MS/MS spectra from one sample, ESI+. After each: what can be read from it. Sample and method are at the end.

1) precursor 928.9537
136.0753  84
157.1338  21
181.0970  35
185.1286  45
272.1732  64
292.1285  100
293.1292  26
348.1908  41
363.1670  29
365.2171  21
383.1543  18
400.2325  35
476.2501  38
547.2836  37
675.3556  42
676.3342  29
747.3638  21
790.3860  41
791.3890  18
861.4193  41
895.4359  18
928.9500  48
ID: Small ions: 157.1338 C8H17N2O+. RT = 218 s

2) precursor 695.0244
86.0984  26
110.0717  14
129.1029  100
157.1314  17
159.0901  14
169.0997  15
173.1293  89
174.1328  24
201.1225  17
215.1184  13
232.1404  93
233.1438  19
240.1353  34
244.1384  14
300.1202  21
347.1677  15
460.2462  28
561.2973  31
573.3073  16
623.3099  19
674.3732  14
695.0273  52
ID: Small ions: 173.1293 C8H17N2O2+, 129.1029 C6H13N2O+, 110.0717 C5H8N3+. RT = 223 s

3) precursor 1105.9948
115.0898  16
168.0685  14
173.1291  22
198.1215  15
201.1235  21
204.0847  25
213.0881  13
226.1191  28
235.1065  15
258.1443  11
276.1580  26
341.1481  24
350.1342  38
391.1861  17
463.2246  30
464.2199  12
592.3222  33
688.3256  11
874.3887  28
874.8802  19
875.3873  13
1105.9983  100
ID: Small ions: 173.1291 C8H17N2O2+. RT = 242 s

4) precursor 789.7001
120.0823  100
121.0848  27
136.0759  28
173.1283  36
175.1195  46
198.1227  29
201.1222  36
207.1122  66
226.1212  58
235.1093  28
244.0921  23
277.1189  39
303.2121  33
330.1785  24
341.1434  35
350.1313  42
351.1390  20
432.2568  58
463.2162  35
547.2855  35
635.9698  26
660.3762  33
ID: Small ions: 173.1283 C8H17N2O2+, 136.0759 C8H10NO+. RT = 234 s

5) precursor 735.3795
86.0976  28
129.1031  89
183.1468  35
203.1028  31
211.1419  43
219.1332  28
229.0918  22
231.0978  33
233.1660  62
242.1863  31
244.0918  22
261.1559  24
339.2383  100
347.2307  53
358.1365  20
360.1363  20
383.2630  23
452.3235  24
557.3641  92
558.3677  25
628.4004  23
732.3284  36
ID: No annotation. RT = 226 s

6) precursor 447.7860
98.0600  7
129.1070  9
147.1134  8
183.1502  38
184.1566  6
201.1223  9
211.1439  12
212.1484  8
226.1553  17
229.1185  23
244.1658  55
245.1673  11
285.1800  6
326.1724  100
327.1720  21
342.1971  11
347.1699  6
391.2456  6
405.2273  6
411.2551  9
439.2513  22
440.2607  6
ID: Small ions: 147.1134 C6H15N2O2+, 98.0600 C5H8NO+. RT = 213 s

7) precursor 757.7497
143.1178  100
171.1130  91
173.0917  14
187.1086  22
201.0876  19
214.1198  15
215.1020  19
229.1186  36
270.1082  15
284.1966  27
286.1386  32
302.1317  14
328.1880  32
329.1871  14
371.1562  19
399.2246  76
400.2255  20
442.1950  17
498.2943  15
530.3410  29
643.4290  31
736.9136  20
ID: Small ions: 171.1130 C8H15N2O2+, 143.1178 C7H15N2O+. RT = 220 s

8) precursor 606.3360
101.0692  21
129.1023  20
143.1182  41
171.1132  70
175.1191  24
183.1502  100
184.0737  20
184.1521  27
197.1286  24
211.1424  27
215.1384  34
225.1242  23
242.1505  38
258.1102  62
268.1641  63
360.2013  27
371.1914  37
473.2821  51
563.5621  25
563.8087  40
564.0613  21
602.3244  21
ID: Small ions: 171.1132 C8H15N2O2+, 143.1182 C7H15N2O+, 129.1023 C6H13N2O+. RT = 224 s

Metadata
Organism: Mus musculus
MS platform: impact
Extract: methanol-water (1:1)
Method: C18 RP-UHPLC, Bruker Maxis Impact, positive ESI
Material: caecum tissue
Health: colorectal cancer
Study: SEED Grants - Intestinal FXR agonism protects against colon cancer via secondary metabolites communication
